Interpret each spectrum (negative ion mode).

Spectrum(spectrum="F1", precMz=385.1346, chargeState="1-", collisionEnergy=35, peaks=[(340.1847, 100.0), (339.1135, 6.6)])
Tentative composition C14H25O12-. Another ion of the same compound would help confirm this. Much of the strong signal is not assigned to this ion. RT 1255 s.

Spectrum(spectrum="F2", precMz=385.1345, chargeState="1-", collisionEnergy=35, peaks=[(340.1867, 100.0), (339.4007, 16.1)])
Tentative composition C14H25O12-. Another ion of the same compound would help confirm this. Much of the strong signal is not assigned to this ion. RT 1257 s.

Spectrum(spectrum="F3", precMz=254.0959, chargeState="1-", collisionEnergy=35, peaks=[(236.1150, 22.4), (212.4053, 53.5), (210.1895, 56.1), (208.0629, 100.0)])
Tentative composition C9H17O8-. What was isolated is the M+1 isotope of that ion. RT 1269 s.

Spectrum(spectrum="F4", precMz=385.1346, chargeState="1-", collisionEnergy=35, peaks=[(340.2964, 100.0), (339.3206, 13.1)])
Composition C14H25O12-; not identified further. Another ion of the same compound would help confirm this. Much of the strong signal is not assigned to this ion. RT 1275 s.

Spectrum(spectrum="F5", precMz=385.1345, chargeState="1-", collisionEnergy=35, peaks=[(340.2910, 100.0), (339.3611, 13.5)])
Composition C14H25O12-; not identified further. Another ion of the same compound would help confirm this. Much of the strong signal is not assigned to this ion. RT 1277 s.

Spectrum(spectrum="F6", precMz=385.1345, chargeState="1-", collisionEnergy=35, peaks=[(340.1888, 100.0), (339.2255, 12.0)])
Composition C14H25O12-; not identified further. Another ion of the same compound would help confirm this. Much of the strong signal is not assigned to this ion. RT 1278 s.

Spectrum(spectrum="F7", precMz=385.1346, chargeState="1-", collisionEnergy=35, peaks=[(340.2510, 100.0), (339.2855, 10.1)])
Composition C14H25O12-; not identified further. Another ion of the same compound would help confirm this. Much of the strong signal is not assigned to this ion. RT 1280 s.

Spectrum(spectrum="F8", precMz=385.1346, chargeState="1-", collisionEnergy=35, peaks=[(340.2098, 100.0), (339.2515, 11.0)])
Composition C14H25O12-; not identified further. Another ion of the same compound would help confirm this. Much of the strong signal is not assigned to this ion. RT 1282 s.

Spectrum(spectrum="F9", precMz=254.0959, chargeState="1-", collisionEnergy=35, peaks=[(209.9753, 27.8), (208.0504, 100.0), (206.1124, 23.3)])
Tentative composition C9H17O8-. What was isolated is the M+1 isotope of that ion. RT 1282 s.

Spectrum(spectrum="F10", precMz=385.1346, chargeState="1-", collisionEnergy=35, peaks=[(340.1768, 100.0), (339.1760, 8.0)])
Composition C14H25O12-; not identified further. Another ion of the same compound would help confirm this. Much of the strong signal is not assigned to this ion. RT 1283 s.

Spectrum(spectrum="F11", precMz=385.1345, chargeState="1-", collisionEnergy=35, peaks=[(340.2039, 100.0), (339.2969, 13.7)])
Composition C14H25O12-; not identified further. Another ion of the same compound would help confirm this. Much of the strong signal is not assigned to this ion. RT 1285 s.

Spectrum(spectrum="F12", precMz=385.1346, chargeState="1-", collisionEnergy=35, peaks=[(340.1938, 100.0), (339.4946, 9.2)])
Composition C14H25O12-; not identified further. Another ion of the same compound would help confirm this. Much of the strong signal is not assigned to this ion. RT 1287 s.

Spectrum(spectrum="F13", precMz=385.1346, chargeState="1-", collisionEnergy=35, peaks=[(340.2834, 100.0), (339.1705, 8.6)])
Composition C14H25O12-; not identified further. Another ion of the same compound would help confirm this. Much of the strong signal is not assigned to this ion. RT 1289 s.

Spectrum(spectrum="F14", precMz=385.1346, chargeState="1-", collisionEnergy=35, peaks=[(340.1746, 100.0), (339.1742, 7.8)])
Composition C14H25O12-; not identified further. Another ion of the same compound would help confirm this. Much of the strong signal is not assigned to this ion. RT 1291 s.

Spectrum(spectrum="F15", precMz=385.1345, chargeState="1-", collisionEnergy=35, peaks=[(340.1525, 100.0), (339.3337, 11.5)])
Composition C14H25O12-; not identified further. Another ion of the same compound would help confirm this. Much of the strong signal is not assigned to this ion. RT 1293 s.

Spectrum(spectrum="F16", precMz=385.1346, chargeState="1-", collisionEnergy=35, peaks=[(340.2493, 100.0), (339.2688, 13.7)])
Composition C14H25O12-; not identified further. Another ion of the same compound would help confirm this. Much of the strong signal is not assigned to this ion. RT 1294 s.

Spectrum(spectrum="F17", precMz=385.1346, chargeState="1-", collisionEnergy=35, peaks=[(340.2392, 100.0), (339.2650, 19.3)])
Composition C14H25O12-; not identified further. Another ion of the same compound would help confirm this. Much of the strong signal is not assigned to this ion. RT 1296 s.

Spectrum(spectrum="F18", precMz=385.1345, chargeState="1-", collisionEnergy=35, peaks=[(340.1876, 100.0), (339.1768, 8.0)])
Composition C14H25O12-; not identified further. Another ion of the same compound would help confirm this. Much of the strong signal is not assigned to this ion. RT 1298 s.

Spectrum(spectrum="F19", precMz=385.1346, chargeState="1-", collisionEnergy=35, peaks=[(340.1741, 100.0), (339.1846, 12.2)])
Composition C14H25O12-; not identified further. Another ion of the same compound would help confirm this. Much of the strong signal is not assigned to this ion. RT 1300 s.

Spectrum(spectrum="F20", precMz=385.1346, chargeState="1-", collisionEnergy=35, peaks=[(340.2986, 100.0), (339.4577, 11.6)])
Composition C14H25O12-; not identified further. Another ion of the same compound would help confirm this. Much of the strong signal is not assigned to this ion. RT 1302 s.

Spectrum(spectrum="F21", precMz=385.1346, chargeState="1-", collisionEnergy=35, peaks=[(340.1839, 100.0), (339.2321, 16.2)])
Composition C14H25O12-; not identified further. Another ion of the same compound would help confirm this. Much of the strong signal is not assigned to this ion. RT 1304 s.

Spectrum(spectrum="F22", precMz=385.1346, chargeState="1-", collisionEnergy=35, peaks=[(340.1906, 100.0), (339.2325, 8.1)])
Composition C14H25O12-; not identified further. Another ion of the same compound would help confirm this. Much of the strong signal is not assigned to this ion. RT 1306 s.

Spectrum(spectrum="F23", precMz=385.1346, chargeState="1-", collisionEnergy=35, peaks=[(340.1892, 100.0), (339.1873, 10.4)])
Composition C14H25O12-; not identified further. Another ion of the same compound would help confirm this. Much of the strong signal is not assigned to this ion. RT 1308 s.

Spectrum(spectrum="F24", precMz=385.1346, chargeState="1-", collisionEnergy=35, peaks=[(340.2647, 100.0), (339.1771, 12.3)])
Composition C14H25O12-; not identified further. Another ion of the same compound would help confirm this. Much of the strong signal is not assigned to this ion. RT 1310 s.

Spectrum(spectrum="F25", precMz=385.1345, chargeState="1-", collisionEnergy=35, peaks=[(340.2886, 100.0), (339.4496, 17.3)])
Composition C14H25O12-; not identified further. Another ion of the same compound would help confirm this. Much of the strong signal is not assigned to this ion. RT 1312 s.

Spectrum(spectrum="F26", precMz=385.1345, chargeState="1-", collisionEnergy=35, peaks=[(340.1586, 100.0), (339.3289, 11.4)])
Composition C14H25O12-; not identified further. Another ion of the same compound would help confirm this. Much of the strong signal is not assigned to this ion. RT 1313 s.

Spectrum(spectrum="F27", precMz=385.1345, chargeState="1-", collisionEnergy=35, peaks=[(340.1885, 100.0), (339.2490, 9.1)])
Tentative composition C14H25O12-. Another ion of the same compound would help confirm this. Much of the strong signal is not assigned to this ion. RT 1315 s.

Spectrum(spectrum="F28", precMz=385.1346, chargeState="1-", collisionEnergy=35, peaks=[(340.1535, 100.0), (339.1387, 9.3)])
Composition C14H25O12-; not identified further. Another ion of the same compound would help confirm this. Much of the strong signal is not assigned to this ion. RT 1317 s.

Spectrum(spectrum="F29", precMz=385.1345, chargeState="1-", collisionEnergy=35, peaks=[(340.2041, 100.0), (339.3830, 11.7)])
Composition C14H25O12-; not identified further. Another ion of the same compound would help confirm this. Much of the strong signal is not assigned to this ion. RT 1323 s.

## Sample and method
Listed for the study as a whole: Petroselinum crispum, blank sample
Acquired on: LTQ-FT (Thermo Fisher Scientific)
Sample metadata: treatment: cultivation shelf grown; organism: Petroselinum crispum; tissue: shoot; cultivar: Paramount
Project: LC-MS analysis of parsley
